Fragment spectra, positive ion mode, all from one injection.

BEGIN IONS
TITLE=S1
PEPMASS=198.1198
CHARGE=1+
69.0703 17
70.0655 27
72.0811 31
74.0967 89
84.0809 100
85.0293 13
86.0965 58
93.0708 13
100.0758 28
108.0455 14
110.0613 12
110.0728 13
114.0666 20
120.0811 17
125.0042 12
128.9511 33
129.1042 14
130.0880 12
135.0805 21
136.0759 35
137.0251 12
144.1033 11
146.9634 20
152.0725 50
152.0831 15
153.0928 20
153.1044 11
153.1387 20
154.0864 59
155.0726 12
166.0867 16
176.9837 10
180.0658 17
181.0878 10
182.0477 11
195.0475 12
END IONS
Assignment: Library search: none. No formula scored well. By mass alone: 86.0965 C5H12N+, 84.0809 C5H10N+, 74.0967 C4H12N+. Eluted at 73 s.

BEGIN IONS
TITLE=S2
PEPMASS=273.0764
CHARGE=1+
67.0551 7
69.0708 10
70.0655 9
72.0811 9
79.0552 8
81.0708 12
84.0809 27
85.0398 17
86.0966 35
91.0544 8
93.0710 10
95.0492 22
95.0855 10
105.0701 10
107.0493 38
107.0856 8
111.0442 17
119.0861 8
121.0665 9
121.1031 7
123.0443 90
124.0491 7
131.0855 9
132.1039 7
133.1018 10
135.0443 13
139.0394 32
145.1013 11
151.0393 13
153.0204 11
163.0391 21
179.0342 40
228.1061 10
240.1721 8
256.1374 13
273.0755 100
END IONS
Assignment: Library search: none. No formula scored well. By mass alone: 86.0966 C5H12N+, 85.0398 C3H5N2O+, 84.0809 C5H10N+. Eluted at 173 s.

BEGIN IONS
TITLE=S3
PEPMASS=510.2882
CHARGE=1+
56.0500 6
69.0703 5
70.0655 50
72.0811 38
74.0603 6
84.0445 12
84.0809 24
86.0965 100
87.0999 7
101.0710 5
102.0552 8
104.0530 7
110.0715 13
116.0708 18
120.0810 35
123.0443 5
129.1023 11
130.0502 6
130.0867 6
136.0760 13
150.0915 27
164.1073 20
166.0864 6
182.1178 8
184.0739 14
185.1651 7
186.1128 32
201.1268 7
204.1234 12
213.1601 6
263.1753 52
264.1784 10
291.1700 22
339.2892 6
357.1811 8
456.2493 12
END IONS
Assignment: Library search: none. No formula scored well. By mass alone: 86.0965 C5H12N+, 72.0811 C4H10N+, 70.0655 C4H8N+. Eluted at 163 s.

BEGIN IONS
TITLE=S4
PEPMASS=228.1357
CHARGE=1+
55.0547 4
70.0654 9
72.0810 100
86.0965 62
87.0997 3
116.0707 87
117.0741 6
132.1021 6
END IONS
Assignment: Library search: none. Ranked ion formulas (unconfirmed): C8H23NO4P+ (score 0.45, explains 87%). By mass alone: 116.0707 C5H10NO2+, 86.0965 C5H12N+, 72.0810 C4H10N+. Eluted at 68 s.

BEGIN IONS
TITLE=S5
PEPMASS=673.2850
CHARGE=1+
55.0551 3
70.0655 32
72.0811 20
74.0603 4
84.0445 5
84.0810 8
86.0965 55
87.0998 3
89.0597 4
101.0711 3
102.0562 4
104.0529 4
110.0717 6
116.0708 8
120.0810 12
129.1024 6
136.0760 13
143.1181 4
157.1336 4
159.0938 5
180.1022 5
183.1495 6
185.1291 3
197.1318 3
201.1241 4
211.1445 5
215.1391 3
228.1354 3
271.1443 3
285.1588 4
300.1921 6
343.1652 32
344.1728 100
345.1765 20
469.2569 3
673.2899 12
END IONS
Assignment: Ion C34H42N4NaO9+, likely [M+Na]+ of C34H42N4O9; structure open. Another ion of the same compound would help confirm this. Eluted at 176 s.

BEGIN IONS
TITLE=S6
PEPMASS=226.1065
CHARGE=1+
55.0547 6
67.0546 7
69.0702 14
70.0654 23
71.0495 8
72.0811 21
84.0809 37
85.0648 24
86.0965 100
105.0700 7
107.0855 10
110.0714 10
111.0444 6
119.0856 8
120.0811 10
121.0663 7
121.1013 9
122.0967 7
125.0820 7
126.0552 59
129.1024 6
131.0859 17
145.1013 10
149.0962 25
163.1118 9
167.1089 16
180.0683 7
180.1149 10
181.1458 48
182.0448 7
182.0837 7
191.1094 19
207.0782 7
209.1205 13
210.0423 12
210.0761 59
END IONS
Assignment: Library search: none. Ranked ion formulas (unconfirmed): C11H16NO4+ (score 0.27, explains 77%). By mass alone: 86.0965 C5H12N+, 84.0809 C5H10N+, 70.0654 C4H8N+. Eluted at 94 s.

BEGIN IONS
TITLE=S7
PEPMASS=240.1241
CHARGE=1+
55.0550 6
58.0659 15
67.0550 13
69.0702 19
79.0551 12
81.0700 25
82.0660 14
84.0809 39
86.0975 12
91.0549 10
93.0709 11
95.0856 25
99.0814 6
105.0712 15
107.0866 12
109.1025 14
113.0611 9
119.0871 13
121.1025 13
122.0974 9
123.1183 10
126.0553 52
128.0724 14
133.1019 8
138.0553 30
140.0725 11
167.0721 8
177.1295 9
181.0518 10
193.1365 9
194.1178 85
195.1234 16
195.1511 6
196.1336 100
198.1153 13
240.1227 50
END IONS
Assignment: Peaks explained: 196.1336 C11H18NO2+, 194.1178 C11H16NO2+, 138.0553 C7H8NO2+, 126.0553 C6H8NO2+, 95.0856 C7H11+, 84.0809 C5H10N+. Tentative composition C12H18NO4+. Eluted at 190 s.
Chance of each structure for C12H17NO4 [M+H]+: CCOC(=O)c1[nH]c(C)c(C(=O)OCC)c1C 0.39; something else 0.61

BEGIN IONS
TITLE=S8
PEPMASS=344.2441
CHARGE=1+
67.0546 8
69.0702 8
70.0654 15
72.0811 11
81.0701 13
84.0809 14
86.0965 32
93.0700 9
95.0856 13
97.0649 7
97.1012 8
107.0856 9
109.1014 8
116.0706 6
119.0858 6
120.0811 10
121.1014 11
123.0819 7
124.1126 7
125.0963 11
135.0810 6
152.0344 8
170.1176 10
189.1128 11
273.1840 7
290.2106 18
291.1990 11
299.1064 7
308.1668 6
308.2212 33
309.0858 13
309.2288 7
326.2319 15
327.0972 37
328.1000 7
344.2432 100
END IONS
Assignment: Main product ions: 326.2319 C18H32NO4+, 308.2212 C18H30NO3+, 290.2106 C18H28NO2+, 86.0965 C5H12N+, 84.0809 C5H10N+, 70.0654 C4H8N+. The ion is C18H34NO5+. Eluted at 181 s.

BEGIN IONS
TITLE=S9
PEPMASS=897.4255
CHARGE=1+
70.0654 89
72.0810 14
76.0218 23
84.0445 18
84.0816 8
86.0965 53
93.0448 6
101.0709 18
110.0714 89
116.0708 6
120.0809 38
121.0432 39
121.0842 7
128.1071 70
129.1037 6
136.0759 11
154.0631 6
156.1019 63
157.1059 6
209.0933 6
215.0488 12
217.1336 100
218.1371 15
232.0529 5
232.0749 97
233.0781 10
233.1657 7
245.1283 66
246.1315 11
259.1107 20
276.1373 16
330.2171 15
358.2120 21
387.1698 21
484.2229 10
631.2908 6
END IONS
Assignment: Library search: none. No formula scored well. By mass alone: 120.0809 C8H10N+, 86.0965 C5H12N+, 70.0654 C4H8N+. Eluted at 180 s.

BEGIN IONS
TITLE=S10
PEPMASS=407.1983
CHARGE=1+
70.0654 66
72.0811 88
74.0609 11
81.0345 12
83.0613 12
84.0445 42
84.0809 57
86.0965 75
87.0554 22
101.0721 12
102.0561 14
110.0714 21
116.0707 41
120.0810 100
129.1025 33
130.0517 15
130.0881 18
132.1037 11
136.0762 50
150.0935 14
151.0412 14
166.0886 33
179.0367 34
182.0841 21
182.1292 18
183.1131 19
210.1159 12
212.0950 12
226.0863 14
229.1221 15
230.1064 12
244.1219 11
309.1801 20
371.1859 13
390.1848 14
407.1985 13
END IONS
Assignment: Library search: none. Ranked ion formulas (unconfirmed): C24H27N2O4+ (score 0.11, explains 92%). By mass alone: 120.0810 C8H10N+, 86.0965 C5H12N+, 72.0811 C4H10N+. Eluted at 74 s.

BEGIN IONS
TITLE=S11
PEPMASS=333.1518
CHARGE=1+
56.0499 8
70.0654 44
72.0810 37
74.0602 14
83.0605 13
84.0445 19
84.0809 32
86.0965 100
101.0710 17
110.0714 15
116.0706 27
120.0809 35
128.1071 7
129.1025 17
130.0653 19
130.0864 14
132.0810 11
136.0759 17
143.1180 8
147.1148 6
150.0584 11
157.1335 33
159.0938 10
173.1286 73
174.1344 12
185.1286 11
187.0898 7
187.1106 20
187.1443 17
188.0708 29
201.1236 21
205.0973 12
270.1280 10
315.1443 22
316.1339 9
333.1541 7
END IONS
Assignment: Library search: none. No formula scored well. By mass alone: 86.0965 C5H12N+, 72.0810 C4H10N+, 70.0654 C4H8N+. Eluted at 104 s.

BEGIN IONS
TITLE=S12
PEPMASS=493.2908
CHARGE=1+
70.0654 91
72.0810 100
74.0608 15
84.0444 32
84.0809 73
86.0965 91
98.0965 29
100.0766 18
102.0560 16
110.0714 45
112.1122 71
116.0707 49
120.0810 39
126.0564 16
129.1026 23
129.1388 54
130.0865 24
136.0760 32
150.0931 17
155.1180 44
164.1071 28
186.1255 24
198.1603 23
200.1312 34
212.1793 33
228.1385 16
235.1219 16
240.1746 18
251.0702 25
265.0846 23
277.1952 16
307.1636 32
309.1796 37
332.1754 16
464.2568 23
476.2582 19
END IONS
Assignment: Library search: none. No formula scored well. By mass alone: 86.0965 C5H12N+, 72.0810 C4H10N+, 70.0654 C4H8N+. Eluted at 89 s.

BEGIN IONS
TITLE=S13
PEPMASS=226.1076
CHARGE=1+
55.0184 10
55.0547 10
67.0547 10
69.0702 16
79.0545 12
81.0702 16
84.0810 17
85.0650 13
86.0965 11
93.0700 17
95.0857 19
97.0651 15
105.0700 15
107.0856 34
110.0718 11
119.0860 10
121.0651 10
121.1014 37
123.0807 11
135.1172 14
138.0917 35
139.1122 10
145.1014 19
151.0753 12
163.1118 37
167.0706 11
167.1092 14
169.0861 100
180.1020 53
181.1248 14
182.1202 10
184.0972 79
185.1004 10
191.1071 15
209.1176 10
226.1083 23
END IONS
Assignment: Fragments: 184.0972 C9H14NO3+, 180.1020 C10H14NO2+, 169.0861 C9H13O3+, 138.0917 C8H12NO+, 121.1014 C9H13+, 107.0856 C8H11+. Ion C11H16NO4+, likely [M+H]+ of C11H15NO4; structure open. Eluted at 175 s.

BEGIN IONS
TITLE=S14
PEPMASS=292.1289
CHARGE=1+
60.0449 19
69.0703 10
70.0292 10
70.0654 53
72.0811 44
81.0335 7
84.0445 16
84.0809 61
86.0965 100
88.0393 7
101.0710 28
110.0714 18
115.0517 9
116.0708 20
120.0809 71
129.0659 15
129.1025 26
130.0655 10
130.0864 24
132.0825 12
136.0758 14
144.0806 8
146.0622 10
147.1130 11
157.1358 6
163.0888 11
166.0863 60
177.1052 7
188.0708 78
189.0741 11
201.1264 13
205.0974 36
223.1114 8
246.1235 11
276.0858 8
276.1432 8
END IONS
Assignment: Assigned ions: 188.0708 C11H10NO2+, 120.0809 C8H10N+, 86.0965 C5H12N+. Tentatively NC(CO)C(=O)NC(Cc1c[nH]c2ccccc12)C(=O)O or a related isomer (C14H17N3O4, [M+H]+). Class: Carboxylic acids and derivatives. Eluted at 87 s.
Chance of each structure for C14H17N3O4 [M+H]+: NC(CO)C(=O)NC(Cc1c[nH]c2ccccc12)C(=O)O 0.68; something else 0.32

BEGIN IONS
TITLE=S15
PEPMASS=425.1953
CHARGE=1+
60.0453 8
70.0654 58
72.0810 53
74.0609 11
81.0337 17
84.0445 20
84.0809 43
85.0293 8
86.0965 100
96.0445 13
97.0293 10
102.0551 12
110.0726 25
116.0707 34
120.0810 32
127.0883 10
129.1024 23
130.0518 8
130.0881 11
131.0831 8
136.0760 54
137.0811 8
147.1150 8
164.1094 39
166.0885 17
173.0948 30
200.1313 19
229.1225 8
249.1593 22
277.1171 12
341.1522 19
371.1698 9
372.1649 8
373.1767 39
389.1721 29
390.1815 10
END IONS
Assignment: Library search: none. No formula scored well. Mass differences fit 2 H2O to 389.1721. By mass alone: 86.0965 C5H12N+, 72.0810 C4H10N+, 70.0654 C4H8N+. Eluted at 81 s.

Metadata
Organism or sample type: Mus musculus
MS platform: Q-Exactive
Preparation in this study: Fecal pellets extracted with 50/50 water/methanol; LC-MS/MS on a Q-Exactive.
Run details: latitude and longitude as deposited: 32.84 N, 117.26 W; time: collection 1; material: feces; setting: In chamber; medium: high-fat diet; dose: 8 weeks; treatment: intermittent hypoxia (IHH); extract: 50/50 water/methanol; cage: 2; genotype: LDLR knockout
Project: Mouse Fecal Metabolites
Accession: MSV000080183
